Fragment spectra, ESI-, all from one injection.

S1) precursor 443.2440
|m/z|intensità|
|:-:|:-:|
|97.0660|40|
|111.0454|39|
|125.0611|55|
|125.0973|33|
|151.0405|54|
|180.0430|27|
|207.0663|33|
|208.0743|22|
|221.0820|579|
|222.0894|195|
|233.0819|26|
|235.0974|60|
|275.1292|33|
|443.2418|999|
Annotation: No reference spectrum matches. Tentative formulas, best first: C26H35O6- 0.90. If right, neutral C26H36O6, [M-H]-. Under C26H35O6-: fragment formulas: 275.1292 C16H19O4-, 235.0974 C13H15O4-, 233.0819 C13H13O4-, 221.0820 C12H13O4-, 207.0663 C11H11O4-, 151.0405 C8H7O3-, 125.0973 C8H13O-, 125.0611 C7H9O2-, 111.0454 C6H7O2-, 97.0660 C6H9O-. CE 27.5.

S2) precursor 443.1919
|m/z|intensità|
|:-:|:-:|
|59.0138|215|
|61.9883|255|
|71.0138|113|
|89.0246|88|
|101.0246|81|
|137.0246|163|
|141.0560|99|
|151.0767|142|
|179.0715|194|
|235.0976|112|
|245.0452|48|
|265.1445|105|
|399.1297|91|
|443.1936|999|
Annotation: The ion is C21H31O10-. (p = 0.96). CE 27.5.
Assigned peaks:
  443.1936 C21H31O10- precursor
  399.1297 C18H23O10-
  265.1445 C15H21O4-
  235.0976 C13H15O4-
  179.0715 C10H11O3-
  151.0767 C9H11O2-
  141.0560 C7H9O3-
  137.0246 C7H5O3-
  101.0246 C4H5O3-
  89.0246 C3H5O3-
  71.0138 C3H3O2-
  59.0138 C2H3O2-

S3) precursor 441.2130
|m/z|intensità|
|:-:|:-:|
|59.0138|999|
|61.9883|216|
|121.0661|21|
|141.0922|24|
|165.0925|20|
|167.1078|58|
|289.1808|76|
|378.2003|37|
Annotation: Ion formula probably C22H33O9-. (p = 0.58). CE 27.5.
Assigned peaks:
  289.1808 C18H25O3-
  167.1078 C10H15O2-
  59.0138 C2H3O2-

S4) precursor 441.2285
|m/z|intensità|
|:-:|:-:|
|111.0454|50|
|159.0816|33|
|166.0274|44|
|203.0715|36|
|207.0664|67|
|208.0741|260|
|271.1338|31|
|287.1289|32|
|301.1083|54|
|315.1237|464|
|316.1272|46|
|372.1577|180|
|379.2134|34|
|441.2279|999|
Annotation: Ion formula probably C26H33O6-. (p = 0.83). CE 27.5.
Assigned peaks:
  441.2279 C26H33O6- precursor
  372.1577 C21H24O6-•
  315.1237 C18H19O5-
  301.1083 C17H17O5-
  287.1289 C17H19O4-
  271.1338 C17H19O3-
  208.0741 C11H12O4-•
  207.0664 C11H11O4-
  203.0715 C12H11O3-
  159.0816 C11H11O-
  111.0454 C6H7O2-
Ranked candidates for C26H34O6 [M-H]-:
  (4-octanoyloxy-5,8-dioxonaphthalen-1-yl) octanoate, CCCCCCCC(=O)Oc1ccc(OC(=O)CCCCCCC)c2c1C(=O)C=CC2=O: 0.15
  not listed: 0.85

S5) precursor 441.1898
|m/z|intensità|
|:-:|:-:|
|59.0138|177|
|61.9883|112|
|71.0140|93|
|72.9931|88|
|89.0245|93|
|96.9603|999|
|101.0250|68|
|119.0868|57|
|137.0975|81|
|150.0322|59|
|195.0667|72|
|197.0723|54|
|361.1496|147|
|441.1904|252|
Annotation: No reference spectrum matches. No confident formula. Small ions: 137.0975 C9H13O-, 119.0868 C9H11-, 101.0250 C4H5O3-, 89.0245 C3H5O3-, 72.9931 C2HO3-, 71.0140 C3H3O2-, 59.0138 C2H3O2-. CE 27.5.

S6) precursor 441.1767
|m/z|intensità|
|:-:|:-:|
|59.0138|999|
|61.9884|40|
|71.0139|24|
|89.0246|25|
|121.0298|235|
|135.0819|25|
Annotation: Ion formula probably C21H29O10-. (p = 0.65). CE 27.5.
Assigned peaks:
  121.0298 C7H5O2-
  59.0138 C2H3O2-

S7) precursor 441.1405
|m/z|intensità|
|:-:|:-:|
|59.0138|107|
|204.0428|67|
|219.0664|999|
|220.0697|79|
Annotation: Ion formula probably C20H25O11-. (p = 0.51). CE 27.5.
Assigned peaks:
  219.0664 C12H11O4-
  59.0138 C2H3O2-

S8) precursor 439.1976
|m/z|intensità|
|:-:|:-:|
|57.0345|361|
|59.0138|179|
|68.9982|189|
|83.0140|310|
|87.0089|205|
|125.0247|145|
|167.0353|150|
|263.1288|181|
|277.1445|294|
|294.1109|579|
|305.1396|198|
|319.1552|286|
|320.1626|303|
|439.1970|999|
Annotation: Ion formula probably C22H31O9-. (p = 0.62). CE 27.5.
Assigned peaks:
  439.1970 C22H31O9- precursor
  320.1626 C18H24O5-•
  319.1552 C18H23O5-
  305.1396 C17H21O5-
  294.1109 C15H18O6-•
  277.1445 C16H21O4-
  263.1288 C15H19O4-
  167.0353 C8H7O4-
  125.0247 C6H5O3-
  87.0089 C3H3O3-
  83.0140 C4H3O2-
  68.9982 C3HO2-
  59.0138 C2H3O2-
  57.0345 C3H5O-

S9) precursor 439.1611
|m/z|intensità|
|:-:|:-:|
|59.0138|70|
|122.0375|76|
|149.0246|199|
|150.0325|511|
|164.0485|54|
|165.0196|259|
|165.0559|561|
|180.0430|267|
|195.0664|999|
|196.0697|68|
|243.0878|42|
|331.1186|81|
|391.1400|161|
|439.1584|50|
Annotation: Tentatively COc1cc(C(O)C(CO)Oc2c(OC)cc(C(O)C(O)CO)cc2OC)ccc1O (C21H28O10, [M-H]-). (p = 0.64). CE 27.5.
Assigned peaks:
  439.1584 C21H27O10- precursor
  391.1400 C20H23O8-
  331.1186 C18H19O6-
  243.0878 C11H15O6-
  195.0664 C10H11O4-
  180.0430 C9H8O4-•
  165.0559 C9H9O3-
  165.0196 C8H5O4-
  150.0325 C8H6O3-•
  149.0246 C8H5O3-
  59.0138 C2H3O2-
Ranked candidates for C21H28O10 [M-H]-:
  COc1cc(C(O)C(CO)Oc2c(OC)cc(C(O)C(O)CO)cc2OC)ccc1O: 0.64
  not listed: 0.36

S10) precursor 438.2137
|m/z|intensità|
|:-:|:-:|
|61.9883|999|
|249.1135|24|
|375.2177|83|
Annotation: Ion formula probably C22H32NO8-. (p = 0.79). CE 27.5.

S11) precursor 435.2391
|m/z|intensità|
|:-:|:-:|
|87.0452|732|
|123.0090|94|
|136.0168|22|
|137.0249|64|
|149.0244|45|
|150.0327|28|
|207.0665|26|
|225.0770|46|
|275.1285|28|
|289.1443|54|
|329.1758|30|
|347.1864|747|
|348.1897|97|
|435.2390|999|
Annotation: Ion formula probably C24H35O7-. (p = 0.83). CE 27.5.
Assigned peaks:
  435.2390 C24H35O7- precursor
  347.1864 C20H27O5-
  329.1758 C20H25O4-
  289.1443 C17H21O4-
  225.0770 C11H13O5-
  149.0244 C8H5O3-
  137.0249 C7H5O3-
  87.0452 C4H7O2-

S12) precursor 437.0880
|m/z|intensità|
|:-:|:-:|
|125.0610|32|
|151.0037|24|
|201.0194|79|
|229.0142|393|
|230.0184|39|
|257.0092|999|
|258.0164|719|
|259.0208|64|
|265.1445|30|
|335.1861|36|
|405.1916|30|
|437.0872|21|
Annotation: Likely formula C23H18O9 ([M-H]-, ion C23H17O9-). Likely class: Benzodioxanes. (p = 0.80). CE 27.5.
Ranked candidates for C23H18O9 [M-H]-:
  COc1ccc(C2Oc3cc(O)c4c(=O)c5c(O)cccc5oc4c3OC2CO)cc1O: 0.16
  COc1cc(C2Oc3ccc4c(=O)c5c(O)cc(O)cc5oc4c3OC2CO)ccc1O: 0.09
  not listed: 0.75

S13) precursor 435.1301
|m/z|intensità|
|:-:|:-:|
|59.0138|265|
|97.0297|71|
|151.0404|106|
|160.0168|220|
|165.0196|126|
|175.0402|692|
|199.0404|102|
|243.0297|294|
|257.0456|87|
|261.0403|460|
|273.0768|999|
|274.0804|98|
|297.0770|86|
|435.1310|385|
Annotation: Likely formula C21H24O10 ([M-H]-, ion C21H23O10-). (p = 0.87). CE 27.5.
Assigned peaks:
  435.1310 C21H23O10- precursor
  297.0770 C17H13O5-
  273.0768 C15H13O5-
  261.0403 C13H9O6-
  257.0456 C14H9O5-
  243.0297 C13H7O5-
  199.0404 C12H7O3-
  175.0402 C10H7O3-
  165.0196 C8H5O4-
  151.0404 C8H7O3-
  97.0297 C5H5O2-
  59.0138 C2H3O2-

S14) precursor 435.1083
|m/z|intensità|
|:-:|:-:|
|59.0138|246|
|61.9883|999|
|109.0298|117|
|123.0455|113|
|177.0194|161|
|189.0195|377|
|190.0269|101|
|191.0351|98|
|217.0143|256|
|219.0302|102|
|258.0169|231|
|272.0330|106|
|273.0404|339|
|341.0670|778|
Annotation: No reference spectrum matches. No confident formula. Small ions: 123.0455 C7H7O2-, 109.0298 C6H5O2-, 59.0138 C2H3O2-. CE 27.5.

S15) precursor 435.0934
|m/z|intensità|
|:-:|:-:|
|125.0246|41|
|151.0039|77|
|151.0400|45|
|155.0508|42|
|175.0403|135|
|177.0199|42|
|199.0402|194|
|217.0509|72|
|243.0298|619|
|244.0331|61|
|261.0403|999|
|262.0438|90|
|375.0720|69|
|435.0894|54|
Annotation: [M-H]- of C20H20O11; a weak lead is CC(=O)OC1COC(Oc2cc(O)cc(O)c2C(=O)c2cc(O)cc(O)c2)C(O)C1O or something close to it. Likely class: Organooxygen compounds. (p = 0.50). CE 27.5.
Assigned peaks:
  435.0894 C20H19O11- precursor
  375.0720 C18H15O9-
  261.0403 C13H9O6-
  243.0298 C13H7O5-
  217.0509 C12H9O4-
  199.0402 C12H7O3-
  177.0199 C9H5O4-
  175.0403 C10H7O3-
  155.0508 C11H7O-
  151.0400 C8H7O3-
  125.0246 C6H5O3-
Ranked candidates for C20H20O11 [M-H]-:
  CC(=O)OC1COC(Oc2cc(O)cc(O)c2C(=O)c2cc(O)cc(O)c2)C(O)C1O: 0.07
  CC(=O)OC1C(CO)OC(Oc2cc(O)cc(O)c2C(=O)c2cc(O)cc(O)c2)C1O: 0.05
  not listed: 0.88

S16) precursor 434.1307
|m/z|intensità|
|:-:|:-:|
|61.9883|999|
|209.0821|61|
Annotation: Ion formula probably C17H24NO12-. (p = 0.63). CE 27.5.
Assigned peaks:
  209.0821 C11H13O4-

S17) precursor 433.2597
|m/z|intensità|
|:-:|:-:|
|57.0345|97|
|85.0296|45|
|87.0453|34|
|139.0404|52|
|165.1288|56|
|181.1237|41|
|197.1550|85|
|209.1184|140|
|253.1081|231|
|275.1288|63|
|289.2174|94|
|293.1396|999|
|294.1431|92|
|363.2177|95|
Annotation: Ion formula probably C25H37O6-. (p = 0.57). CE 27.5.
Assigned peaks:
  363.2177 C21H31O5-
  293.1396 C16H21O5-
  289.2174 C19H29O2-
  275.1288 C16H19O4-
  253.1081 C13H17O5-
  209.1184 C12H17O3-
  197.1550 C12H21O2-
  181.1237 C11H17O2-
  165.1288 C11H17O-
  139.0404 C7H7O3-
  85.0296 C4H5O2-
  57.0345 C3H5O-

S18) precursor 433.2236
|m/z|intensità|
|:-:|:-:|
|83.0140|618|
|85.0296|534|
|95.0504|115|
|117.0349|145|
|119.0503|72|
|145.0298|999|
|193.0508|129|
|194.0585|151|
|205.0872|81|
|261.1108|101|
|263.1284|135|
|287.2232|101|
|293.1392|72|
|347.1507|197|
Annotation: Likely formula C24H34O7 ([M-H]-, ion C24H33O7-). (p = 0.77). CE 27.5.
Assigned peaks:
  347.1507 C19H23O6-
  293.1392 C16H21O5-
  263.1284 C15H19O4-
  205.0872 C12H13O3-
  194.0585 C10H10O4-•
  193.0508 C10H9O4-
  145.0298 C9H5O2-
  119.0503 C8H7O-
  117.0349 C8H5O-
  95.0504 C6H7O-
  85.0296 C4H5O2-
  83.0140 C4H3O2-

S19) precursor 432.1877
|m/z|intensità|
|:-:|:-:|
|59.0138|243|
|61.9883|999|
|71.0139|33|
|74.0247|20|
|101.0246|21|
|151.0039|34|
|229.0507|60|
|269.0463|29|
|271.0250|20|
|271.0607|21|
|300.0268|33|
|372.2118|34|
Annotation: Ion formula probably C19H30NO10-. (p = 0.78). CE 27.5.
Assigned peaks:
  229.0507 C13H9O4-
  59.0138 C2H3O2-

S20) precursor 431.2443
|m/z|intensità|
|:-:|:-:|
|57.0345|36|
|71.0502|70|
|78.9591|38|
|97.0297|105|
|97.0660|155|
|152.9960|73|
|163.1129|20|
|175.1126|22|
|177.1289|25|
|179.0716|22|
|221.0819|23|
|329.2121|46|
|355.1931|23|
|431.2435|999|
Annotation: Ion formula probably C25H35O6-. (p = 0.83). CE 27.5.
Assigned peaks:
  431.2435 C25H35O6- precursor
  355.1931 C22H27O4-
  329.2121 C21H29O3-
  221.0819 C12H13O4-
  179.0716 C10H11O3-
  177.1289 C12H17O-
  175.1126 C12H15O-
  163.1129 C11H15O-
  97.0660 C6H9O-
  97.0297 C5H5O2-
  71.0502 C4H7O-
  57.0345 C3H5O-

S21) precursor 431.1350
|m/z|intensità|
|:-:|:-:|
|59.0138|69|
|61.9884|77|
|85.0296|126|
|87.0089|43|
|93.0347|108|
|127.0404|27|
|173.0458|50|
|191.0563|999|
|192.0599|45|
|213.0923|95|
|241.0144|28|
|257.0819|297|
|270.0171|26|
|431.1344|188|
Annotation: Likely formula C22H24O9 ([M-H]-, ion C22H23O9-). Likely class: Organooxygen compounds. (p = 0.90). CE 27.5.
Assigned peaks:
  431.1344 C22H23O9- precursor
  257.0819 C15H13O4-
  213.0923 C14H13O2-
  191.0563 C7H11O6-
  173.0458 C7H9O5-
  93.0347 C6H5O-
  87.0089 C3H3O3-
  85.0296 C4H5O2-
  59.0138 C2H3O2-

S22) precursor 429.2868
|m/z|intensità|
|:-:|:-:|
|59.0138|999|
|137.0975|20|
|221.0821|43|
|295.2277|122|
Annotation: Likely formula C23H42O7 ([M-H]-, ion C23H41O7-). Likely class: Fatty Acyls. (p = 0.72). CE 27.5.
Assigned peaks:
  295.2277 C18H31O3-
  221.0821 C12H13O4-
  59.0138 C2H3O2-

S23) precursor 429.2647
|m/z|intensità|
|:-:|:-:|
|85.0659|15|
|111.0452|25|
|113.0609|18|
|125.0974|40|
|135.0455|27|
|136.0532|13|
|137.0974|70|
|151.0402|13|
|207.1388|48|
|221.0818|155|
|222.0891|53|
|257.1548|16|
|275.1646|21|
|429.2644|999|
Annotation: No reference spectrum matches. No confident formula. Small ions: 137.0974 C9H13O-, 125.0974 C8H13O-, 113.0609 C6H9O2-, 111.0452 C6H7O2-, 85.0659 C5H9O-. CE 27.5.

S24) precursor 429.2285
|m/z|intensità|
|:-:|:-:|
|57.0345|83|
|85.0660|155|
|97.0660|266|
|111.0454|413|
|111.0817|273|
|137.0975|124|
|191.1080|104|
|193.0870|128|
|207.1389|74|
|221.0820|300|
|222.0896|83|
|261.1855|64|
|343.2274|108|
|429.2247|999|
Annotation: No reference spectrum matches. Tentative formulas, best first: C25H33O6- 0.88. If right, neutral C25H34O6, [M-H]-. Under C25H33O6-: assigned ions: 343.2274 C22H31O3-, 261.1855 C17H25O2-, 221.0820 C12H13O4-, 207.1389 C13H19O2-, 193.0870 C11H13O3-, 191.1080 C12H15O2-, 137.0975 C9H13O-, 111.0817 C7H11O-, 111.0454 C6H7O2-, 97.0660 C6H9O-, 85.0660 C5H9O-, 57.0345 C3H5O-. CE 27.5.

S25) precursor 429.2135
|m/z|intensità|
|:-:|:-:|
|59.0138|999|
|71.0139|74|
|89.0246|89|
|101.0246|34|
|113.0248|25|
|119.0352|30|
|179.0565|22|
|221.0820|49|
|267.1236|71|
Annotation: Likely formula C21H34O9 ([M-H]-, ion C21H33O9-). (p = 0.73). CE 27.5.
Assigned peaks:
  267.1236 C14H19O5-
  221.0820 C12H13O4-
  89.0246 C3H5O3-
  71.0139 C3H3O2-
  59.0138 C2H3O2-

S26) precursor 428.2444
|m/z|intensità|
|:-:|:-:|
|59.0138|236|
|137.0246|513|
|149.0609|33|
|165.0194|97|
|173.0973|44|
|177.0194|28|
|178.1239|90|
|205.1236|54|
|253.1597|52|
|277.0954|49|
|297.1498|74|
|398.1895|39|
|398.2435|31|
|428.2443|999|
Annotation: Ion formula probably C25H34NO5-. (p = 0.83). CE 27.5.
Assigned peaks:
  428.2443 C25H34NO5- precursor
  297.1498 C19H21O3-
  253.1597 C18H21O-
  205.1236 C13H17O2-
  178.1239 C11H16NO-
  177.0194 C9H5O4-
  173.0973 C12H13O-
  165.0194 C8H5O4-
  149.0609 C9H9O2-
  137.0246 C7H5O3-
  59.0138 C2H3O2-

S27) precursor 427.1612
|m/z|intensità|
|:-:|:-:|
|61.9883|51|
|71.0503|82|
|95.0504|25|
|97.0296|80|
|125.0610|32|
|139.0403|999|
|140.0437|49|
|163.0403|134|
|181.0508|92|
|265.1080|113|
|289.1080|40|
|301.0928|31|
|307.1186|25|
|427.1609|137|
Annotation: Ion formula probably C20H27O10-. (p = 0.85). CE 27.5.
Assigned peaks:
  427.1609 C20H27O10- precursor
  289.1080 C16H17O5-
  265.1080 C14H17O5-
  181.0508 C9H9O4-
  163.0403 C9H7O3-
  139.0403 C7H7O3-
  97.0296 C5H5O2-
  71.0503 C4H7O-

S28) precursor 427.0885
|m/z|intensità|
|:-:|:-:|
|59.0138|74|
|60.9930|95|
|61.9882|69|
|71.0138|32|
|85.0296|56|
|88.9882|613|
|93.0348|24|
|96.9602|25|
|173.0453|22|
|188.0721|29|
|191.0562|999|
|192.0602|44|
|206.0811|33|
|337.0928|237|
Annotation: Ion formula probably C18H19O12-. (p = 0.73). CE 27.5.
Assigned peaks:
  337.0928 C16H17O8-
  191.0562 C7H11O6-
  88.9882 C2HO4-
  85.0296 C4H5O2-
  60.9930 CHO3-
  59.0138 C2H3O2-

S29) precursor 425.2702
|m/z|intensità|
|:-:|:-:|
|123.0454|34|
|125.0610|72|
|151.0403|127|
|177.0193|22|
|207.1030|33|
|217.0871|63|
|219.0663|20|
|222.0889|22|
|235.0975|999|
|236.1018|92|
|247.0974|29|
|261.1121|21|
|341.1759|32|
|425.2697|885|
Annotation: Ion formula probably C27H37O4-. (p = 0.60). CE 27.5.
Assigned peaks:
  425.2697 C27H37O4- precursor
  235.0975 C13H15O4-
  217.0871 C13H13O3-
  151.0403 C8H7O3-
  125.0610 C7H9O2-

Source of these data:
Source given for the study: Hypericum longistylum
MS platform: Q Exactive
Title: Reference metabolome of Hypericum longistylum, several tissues, redundant spectra removed
